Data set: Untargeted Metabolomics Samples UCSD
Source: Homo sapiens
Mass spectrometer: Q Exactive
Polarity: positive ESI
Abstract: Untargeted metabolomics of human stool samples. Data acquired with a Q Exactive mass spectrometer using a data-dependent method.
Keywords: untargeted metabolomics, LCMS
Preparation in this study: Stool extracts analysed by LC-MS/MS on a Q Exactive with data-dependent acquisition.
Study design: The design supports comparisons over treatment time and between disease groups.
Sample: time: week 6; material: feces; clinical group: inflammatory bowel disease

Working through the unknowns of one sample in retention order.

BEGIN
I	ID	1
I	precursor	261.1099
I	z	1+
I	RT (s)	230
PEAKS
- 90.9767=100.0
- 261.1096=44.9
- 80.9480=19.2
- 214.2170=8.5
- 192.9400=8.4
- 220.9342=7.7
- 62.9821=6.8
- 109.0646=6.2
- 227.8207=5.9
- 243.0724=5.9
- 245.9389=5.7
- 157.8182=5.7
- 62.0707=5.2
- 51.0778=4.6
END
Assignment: Likely inorganic or metal-containing ion. Estimated probability 0.80.

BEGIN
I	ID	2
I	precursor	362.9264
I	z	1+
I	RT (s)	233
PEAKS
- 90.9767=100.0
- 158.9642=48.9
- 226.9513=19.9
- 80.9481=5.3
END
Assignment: Likely salt cluster ion: C5H5O10Na6+. Estimated probability 0.94.

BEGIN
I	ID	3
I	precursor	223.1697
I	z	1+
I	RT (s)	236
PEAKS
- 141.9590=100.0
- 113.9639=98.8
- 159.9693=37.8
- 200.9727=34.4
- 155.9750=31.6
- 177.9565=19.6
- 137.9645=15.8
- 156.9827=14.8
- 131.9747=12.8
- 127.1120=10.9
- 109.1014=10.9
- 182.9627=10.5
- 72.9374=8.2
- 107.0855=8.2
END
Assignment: C14H23O2+; most likely C14H22O2 as [M+H]+. No structure assigned. Much of the strong signal is not assigned to this ion.

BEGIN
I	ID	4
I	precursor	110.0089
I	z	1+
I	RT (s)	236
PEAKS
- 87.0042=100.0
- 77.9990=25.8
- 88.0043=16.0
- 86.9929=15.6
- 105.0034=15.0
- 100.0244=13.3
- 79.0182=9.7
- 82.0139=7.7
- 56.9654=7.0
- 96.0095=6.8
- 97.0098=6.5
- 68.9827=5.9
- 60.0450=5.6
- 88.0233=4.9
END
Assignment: Likely magnesium adduct ion: MgC3H4NO2+. Estimated probability 0.94.

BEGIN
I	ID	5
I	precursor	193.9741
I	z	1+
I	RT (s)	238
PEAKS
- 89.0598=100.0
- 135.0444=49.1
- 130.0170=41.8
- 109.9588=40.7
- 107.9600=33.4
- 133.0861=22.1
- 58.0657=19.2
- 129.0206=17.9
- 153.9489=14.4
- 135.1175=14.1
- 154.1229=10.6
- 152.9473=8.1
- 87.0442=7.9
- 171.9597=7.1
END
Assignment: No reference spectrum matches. Formula: undetermined.

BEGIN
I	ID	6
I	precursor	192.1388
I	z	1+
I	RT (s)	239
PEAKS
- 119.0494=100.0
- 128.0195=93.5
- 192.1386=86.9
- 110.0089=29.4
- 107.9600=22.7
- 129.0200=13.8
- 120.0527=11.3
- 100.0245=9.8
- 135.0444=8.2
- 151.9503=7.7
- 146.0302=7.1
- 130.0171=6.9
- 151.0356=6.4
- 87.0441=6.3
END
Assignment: The ion is C12H18NO+.

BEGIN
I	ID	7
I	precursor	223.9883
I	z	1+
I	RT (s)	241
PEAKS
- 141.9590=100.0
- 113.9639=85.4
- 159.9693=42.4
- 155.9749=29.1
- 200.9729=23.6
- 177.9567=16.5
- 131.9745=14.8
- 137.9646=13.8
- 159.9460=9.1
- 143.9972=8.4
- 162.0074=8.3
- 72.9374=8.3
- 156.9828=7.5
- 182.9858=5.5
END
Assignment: Likely inorganic or metal-containing ion. Estimated probability 0.80.

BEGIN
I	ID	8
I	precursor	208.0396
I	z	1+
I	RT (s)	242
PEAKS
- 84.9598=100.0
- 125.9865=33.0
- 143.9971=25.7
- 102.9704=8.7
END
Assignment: Likely calcium adduct ion: CaC7H10N3O2+. Estimated probability 0.80.

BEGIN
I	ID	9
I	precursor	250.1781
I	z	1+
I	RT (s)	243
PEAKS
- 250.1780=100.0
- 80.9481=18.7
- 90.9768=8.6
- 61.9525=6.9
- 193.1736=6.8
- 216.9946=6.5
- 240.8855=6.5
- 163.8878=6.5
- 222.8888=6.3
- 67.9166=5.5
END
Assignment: The ion is C13H25NNaO2+. Another ion of the same compound would help confirm this.

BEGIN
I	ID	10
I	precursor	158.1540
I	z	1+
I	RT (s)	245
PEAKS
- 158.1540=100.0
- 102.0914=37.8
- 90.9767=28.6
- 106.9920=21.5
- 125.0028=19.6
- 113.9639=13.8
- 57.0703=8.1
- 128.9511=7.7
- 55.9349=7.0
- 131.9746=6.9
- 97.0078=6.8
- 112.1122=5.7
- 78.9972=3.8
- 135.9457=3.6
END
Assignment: The ion is C9H20NO+.

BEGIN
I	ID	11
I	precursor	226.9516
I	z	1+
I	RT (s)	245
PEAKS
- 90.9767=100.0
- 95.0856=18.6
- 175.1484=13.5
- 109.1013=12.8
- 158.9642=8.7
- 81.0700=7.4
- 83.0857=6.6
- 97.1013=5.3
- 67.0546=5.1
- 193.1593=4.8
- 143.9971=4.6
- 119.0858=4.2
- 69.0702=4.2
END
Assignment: Likely salt cluster ion: C3HO4F3Na3+. Estimated probability 0.95.

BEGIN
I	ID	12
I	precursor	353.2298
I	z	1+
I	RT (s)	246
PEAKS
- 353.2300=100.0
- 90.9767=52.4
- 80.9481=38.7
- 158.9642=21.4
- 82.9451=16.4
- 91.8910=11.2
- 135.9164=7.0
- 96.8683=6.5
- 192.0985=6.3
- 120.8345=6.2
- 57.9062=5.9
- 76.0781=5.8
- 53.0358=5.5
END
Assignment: Best ion formula, uncertain: C18H34NaO5+. This scan alone may not settle the call. Much of the strong signal is not assigned to this ion.

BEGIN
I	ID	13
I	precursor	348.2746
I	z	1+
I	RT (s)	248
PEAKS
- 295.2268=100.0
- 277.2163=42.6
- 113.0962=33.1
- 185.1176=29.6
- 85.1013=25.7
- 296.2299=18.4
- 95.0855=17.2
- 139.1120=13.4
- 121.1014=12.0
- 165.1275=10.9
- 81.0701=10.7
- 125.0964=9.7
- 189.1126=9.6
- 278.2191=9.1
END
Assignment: Tentatively the lipid FA 18:1;O3 (C18H34O5, [M+NH4]+). Estimated probability 0.57.
Peak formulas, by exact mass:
  81.0701 C6H9+
  85.1013 C6H13+
  95.0855 C7H11+
  113.0962 C7H13O+
  121.1014 C9H13+
  125.0964 C8H13O+
  139.1120 C9H15O+
  165.1275 C11H17O+
  185.1176 C10H17O3+
  189.1126 C9H17O4+
  277.2163 C18H29O2+ loss of H9NO3
  295.2268 C18H31O3+ loss of 2 H2O + NH3

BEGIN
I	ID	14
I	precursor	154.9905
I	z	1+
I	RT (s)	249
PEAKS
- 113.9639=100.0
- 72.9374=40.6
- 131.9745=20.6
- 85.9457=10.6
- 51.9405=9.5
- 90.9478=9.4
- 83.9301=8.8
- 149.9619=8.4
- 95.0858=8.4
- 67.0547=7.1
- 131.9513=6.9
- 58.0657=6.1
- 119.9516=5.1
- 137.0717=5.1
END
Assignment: Likely inorganic or metal-containing ion. Estimated probability 0.80.

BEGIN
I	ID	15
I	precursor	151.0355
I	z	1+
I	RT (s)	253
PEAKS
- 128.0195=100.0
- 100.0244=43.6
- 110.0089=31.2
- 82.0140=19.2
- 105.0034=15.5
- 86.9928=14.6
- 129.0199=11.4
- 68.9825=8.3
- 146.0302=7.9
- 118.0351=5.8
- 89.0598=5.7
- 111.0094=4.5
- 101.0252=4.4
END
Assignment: Likely magnesium adduct ion: MgC5H7N2O2+. Estimated probability 0.79.

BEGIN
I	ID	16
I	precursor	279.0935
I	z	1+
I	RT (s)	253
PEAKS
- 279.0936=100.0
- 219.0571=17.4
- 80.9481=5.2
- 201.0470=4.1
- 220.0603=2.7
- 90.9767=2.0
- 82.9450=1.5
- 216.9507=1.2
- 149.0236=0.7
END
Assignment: Best ion formula, uncertain: C18H16OP+.

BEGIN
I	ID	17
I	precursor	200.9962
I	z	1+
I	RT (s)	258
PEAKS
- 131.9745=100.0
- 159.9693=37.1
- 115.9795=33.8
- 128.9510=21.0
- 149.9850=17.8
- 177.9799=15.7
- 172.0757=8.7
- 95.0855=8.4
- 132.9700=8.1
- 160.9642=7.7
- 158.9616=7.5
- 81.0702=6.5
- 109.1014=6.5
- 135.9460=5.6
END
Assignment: Likely inorganic or metal-containing ion. Estimated probability 0.80.

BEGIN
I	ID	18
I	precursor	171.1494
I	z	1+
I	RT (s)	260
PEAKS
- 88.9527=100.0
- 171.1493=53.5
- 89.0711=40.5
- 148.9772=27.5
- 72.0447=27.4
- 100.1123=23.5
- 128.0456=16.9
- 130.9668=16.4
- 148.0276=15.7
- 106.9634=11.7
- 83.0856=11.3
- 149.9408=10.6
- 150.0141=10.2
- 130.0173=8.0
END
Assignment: Best ion formula, uncertain: C9H19N2O+. Much of the strong signal is not assigned to this ion.

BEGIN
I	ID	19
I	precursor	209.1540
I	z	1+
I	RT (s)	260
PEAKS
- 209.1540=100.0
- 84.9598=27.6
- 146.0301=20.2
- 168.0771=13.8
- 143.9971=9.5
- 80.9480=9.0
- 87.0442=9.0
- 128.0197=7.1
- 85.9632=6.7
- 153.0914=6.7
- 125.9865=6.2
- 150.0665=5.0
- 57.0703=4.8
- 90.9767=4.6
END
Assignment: Best ion formula, uncertain: C13H21O2+. This spectrum alone may not be enough to confirm it.

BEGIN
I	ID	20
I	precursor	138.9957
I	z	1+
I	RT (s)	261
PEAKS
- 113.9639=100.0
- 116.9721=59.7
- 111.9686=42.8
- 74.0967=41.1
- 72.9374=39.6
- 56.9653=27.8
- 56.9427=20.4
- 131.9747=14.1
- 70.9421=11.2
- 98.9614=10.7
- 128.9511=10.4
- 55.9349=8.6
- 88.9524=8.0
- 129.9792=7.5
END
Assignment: Likely inorganic or metal-containing ion. Estimated probability 0.80.

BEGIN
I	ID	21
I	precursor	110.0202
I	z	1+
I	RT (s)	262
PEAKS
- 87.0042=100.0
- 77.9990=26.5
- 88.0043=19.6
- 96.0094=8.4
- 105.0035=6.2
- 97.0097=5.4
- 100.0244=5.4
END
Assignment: Likely magnesium adduct ion: MgC2H4N3O+. Estimated probability 0.91.

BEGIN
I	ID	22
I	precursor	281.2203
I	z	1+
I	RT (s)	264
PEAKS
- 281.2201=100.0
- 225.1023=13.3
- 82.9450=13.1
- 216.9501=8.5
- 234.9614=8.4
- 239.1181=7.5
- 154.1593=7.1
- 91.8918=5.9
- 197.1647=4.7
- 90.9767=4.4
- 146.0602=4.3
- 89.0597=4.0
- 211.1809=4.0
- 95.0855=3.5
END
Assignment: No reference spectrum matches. Formula: undetermined.

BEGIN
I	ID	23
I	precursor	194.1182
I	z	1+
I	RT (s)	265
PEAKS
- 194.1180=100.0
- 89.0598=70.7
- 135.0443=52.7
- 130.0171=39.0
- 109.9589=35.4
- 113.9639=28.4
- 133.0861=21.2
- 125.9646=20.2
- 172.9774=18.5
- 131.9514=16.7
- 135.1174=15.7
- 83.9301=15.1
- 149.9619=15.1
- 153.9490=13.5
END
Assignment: Best ion formula, uncertain: C11H16NO2+. This spectrum alone may not be enough to confirm it.

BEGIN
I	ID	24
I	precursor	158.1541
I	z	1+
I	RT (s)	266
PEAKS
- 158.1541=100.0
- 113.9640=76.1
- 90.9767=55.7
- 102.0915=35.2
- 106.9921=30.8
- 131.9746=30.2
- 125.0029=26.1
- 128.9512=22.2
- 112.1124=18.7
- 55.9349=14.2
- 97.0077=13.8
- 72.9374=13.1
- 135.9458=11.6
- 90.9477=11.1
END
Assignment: The ion is C9H20NO+. This scan alone may not settle the call. Much of the strong signal is not assigned to this ion.

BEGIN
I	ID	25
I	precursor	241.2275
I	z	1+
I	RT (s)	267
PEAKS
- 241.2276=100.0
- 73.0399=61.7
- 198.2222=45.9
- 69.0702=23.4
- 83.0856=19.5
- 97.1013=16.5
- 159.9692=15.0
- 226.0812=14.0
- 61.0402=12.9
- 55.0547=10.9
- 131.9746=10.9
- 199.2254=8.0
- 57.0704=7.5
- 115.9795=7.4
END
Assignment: C14H29N2O+; most likely C14H28N2O as [M+H]+. No structure assigned. Estimated probability 0.89.
Peak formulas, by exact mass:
  55.0547 C4H7+
  57.0704 C4H9+
  69.0702 C5H9+
  73.0399 C2H5N2O+
  83.0856 C6H11+
  97.1013 C7H13+
  198.2222 C13H28N+ loss of HNCO
  241.2276 precursor
Ranked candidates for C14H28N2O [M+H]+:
  5,5-dipentyl-1,3-diazinan-2-one, CCCCCC1(CCCCC)CNC(=O)NC1, p=8%
  4-undecylimidazolidin-2-one, CCCCCCCCCCCC1CNC(=O)N1, p=8%
  none of these, p=84%

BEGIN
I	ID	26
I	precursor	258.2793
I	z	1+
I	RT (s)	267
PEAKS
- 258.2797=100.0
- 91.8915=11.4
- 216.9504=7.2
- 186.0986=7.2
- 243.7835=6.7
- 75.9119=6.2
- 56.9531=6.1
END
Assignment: Best ion formula, uncertain: C16H36NO+. This scan alone may not settle the call.

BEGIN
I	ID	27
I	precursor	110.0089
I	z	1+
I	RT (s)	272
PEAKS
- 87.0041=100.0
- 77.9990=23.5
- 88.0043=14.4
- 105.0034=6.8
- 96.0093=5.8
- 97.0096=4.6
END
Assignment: Likely magnesium adduct ion: MgC3H4NO2+. Estimated probability 0.94.

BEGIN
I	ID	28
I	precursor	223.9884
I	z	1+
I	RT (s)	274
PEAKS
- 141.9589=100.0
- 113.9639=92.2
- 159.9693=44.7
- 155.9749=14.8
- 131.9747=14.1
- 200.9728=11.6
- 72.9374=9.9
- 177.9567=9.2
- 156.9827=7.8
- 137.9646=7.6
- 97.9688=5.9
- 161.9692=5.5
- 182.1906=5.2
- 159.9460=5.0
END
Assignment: Likely inorganic or metal-containing ion. Estimated probability 0.80.

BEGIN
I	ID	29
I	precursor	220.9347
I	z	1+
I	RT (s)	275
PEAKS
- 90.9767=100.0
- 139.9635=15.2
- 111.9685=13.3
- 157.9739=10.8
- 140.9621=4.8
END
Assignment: Likely inorganic or metal-containing ion. Estimated probability 0.80.
